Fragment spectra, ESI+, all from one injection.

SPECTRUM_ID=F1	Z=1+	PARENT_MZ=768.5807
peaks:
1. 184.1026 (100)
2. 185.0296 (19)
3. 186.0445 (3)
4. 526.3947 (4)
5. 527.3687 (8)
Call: Best ion formula, uncertain: C44H81NO7P+. The selected precursor is its M+2 isotope peak. Eluted at 1181 s.

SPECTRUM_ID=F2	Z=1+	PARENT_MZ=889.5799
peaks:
1. 92.0185 (6)
2. 123.0410 (11)
3. 146.9818 (47)
4. 179.9257 (7)
5. 184.0735 (11) = C9H12O4+•
6. 234.1694 (6)
7. 289.2573 (12)
8. 319.7283 (6)
9. 341.3053 (7) = C21H41O3+
10. 345.2778 (9) = C23H37O2+
11. 382.7361 (7)
12. 445.0016 (5)
13. 599.5053 (24) = C39H67O4+
14. 621.4852 (100) = C34H70O7P+
15. 745.4755 (59)
16. 798.4688 (7)
17. 804.5505 (34) = C43H81O11P+•
Call: Likely the lipid PI 38:3 (C47H85O13P, [M+H]+). A better scan would help confirm this. (p = 0.75). Eluted at 1072 s.

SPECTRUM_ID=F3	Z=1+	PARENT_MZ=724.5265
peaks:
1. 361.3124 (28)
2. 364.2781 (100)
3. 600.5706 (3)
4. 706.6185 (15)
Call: Best ion formula, uncertain: C41H75NO7P+. A better scan would help confirm this. Eluted at 1219 s.

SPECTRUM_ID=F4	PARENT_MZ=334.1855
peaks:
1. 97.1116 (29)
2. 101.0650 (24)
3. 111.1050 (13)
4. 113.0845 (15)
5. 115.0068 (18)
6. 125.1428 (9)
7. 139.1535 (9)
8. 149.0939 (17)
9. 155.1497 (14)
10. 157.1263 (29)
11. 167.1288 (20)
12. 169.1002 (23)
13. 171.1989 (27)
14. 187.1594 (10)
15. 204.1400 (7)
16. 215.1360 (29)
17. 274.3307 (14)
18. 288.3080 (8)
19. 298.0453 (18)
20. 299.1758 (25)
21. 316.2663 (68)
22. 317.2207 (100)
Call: Low-mass fragments fit 167.1288 C8H15N4+. Formula: undetermined. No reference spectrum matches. Eluted at 1055 s.

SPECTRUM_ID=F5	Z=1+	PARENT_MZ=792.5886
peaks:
1. 184.0922 (89)
2. 526.3127 (8)
3. 731.5743 (9) = C45H80O5P+
4. 732.5434 (100) = C44H77O6P+•
5. 733.5154 (33) = C43H74O7P+
Call: The ion is C46H83NO7P+. Class: Glycerophospholipids. A better scan would help confirm this. (p = 0.91). Eluted at 1197 s.

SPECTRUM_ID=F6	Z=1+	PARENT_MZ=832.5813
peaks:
1. 146.9819 (40) = C2H5NaO4P+
2. 341.3051 (8) = C21H41O3+
3. 489.2372 (4) = C25H39NaO6P+
4. 627.5347 (16)
5. 649.5164 (100)
6. 773.5082 (17) = C43H75NaO8P+
7. 832.5822 (5) = precursor
Call: Tentatively the lipid PC 38:4 (C46H84NO8P, [M+Na]+). (p = 0.50). Eluted at 1250 s.

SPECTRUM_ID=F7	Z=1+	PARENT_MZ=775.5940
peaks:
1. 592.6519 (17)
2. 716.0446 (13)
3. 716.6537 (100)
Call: Best ion formula, uncertain: C42H84N2O8P+. A better scan would help confirm this. Much of the strong signal is not assigned to this ion. Eluted at 1164 s.

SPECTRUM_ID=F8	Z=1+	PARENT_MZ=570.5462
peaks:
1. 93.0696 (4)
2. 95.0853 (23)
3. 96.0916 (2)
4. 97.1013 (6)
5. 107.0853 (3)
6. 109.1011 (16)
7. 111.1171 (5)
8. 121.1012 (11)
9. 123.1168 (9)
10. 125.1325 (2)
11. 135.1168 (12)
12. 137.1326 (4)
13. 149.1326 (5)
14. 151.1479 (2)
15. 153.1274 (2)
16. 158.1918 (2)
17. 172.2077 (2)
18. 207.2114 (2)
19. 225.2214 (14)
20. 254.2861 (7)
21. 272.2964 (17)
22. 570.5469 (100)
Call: Low-mass fragments fit 153.1274 C10H17O+, 151.1479 C11H19+, 149.1326 C11H17+, 137.1326 C10H17+, 135.1168 C10H15+, 125.1325 C9H17+, 123.1168 C9H15+, 121.1012 C9H13+, 111.1171 C8H15+, 109.1011 C8H13+, 107.0853 C8H11+, 97.1013 C7H13+, 95.0853 C7H11+, 93.0696 C7H9+. Formula: undetermined. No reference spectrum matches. Eluted at 1193 s.

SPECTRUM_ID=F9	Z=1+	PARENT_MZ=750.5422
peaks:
1. 361.3359 (22)
2. 364.2999 (34) = C26H38N+
3. 387.3558 (15)
4. 390.2752 (100) = C20H41NO4P+
5. 609.5804 (4)
6. 721.3055 (5)
7. 732.6171 (20)
Call: The ion is C43H77NO7P+. Class: Glycerophospholipids. A better scan would help confirm this. (p = 0.98). Eluted at 1221 s.

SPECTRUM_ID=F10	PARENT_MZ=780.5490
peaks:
1. 146.9818 (62) = C2H5NaO4P+
2. 156.8620 (3)
3. 168.9104 (4)
4. 175.2124 (4)
5. 223.1922 (5)
6. 336.9948 (4)
7. 465.2342 (4)
8. 472.1575 (5)
9. 575.5039 (28) = C37H67O4+
10. 597.4844 (100)
11. 655.9404 (5)
12. 702.3920 (4)
13. 721.4775 (66) = C39H71NaO8P+
14. 766.3691 (4)
15. 780.5506 (41) = precursor
Call: Likely formula C42H80NO8P ([M+Na]+, ion C42H80NNaO8P+). Class: Glycerophospholipids. (p = 0.82). Eluted at 1138 s.

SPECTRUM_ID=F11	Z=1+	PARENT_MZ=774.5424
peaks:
1. 184.0984 (3)
2. 385.3503 (29)
3. 390.2998 (100) = C24H40NO3+
4. 633.5845 (4)
5. 756.6241 (15)
Call: Best ion formula, uncertain: C45H77NO7P+. A better scan would help confirm this. (p = 0.80). Eluted at 1192 s.

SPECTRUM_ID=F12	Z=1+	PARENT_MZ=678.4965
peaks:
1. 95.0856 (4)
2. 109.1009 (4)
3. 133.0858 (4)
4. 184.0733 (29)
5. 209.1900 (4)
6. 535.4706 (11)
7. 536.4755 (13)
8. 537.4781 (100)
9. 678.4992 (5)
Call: Best ion formula, uncertain: C36H71NO8P+. The selected precursor is its M+2 isotope peak. (p = 0.67). Eluted at 1086 s.

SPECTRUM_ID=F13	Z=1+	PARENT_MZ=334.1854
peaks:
1. 97.0645 (65) = C6H9O+
2. 99.0438 (55) = C5H7O2+
3. 101.0594 (46) = C5H9O2+
4. 109.0646 (30) = C7H9O+
5. 111.0448 (19) = C6H7O2+
6. 111.0809 (18) = C7H11O+
7. 113.0596 (40) = C6H9O2+
8. 115.0753 (48) = C6H11O2+
9. 123.0806 (37) = C8H11O+
10. 163.9213 (13)
11. 169.0862 (20) = C9H13O3+
12. 179.9620 (13)
13. 215.1277 (100) = C11H19O4+
14. 316.1896 (33)
Call: Best ion formula, uncertain: C15H28NO7+. The call may need more than this one scan. (p = 0.68). Eluted at 1064 s.

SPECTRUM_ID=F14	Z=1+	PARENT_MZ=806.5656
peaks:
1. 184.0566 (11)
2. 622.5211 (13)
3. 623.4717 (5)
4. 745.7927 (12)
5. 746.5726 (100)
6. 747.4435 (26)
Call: Best ion formula, uncertain: C46H81NO8P+. A better scan would help confirm this. Eluted at 1060 s.

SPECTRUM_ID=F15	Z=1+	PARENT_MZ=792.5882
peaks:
1. 184.0521 (100)
2. 264.2301 (9)
3. 612.6217 (19) = C43H80O+•
4. 630.6305 (6)
5. 651.6080 (17) = C45H79O2+
6. 732.5361 (12)
7. 733.5345 (4)
Call: Likely the lipid PC 38:4 (C46H84NO8P, [M+H-H2O]+). (p = 0.72). Eluted at 1179 s.

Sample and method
Sample origin: Homo sapiens
MS platform: LTQ Velos ETD
Clinical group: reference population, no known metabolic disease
Material: blood plasma
Method: LC-MS/MS lipidomics positive mode
Title: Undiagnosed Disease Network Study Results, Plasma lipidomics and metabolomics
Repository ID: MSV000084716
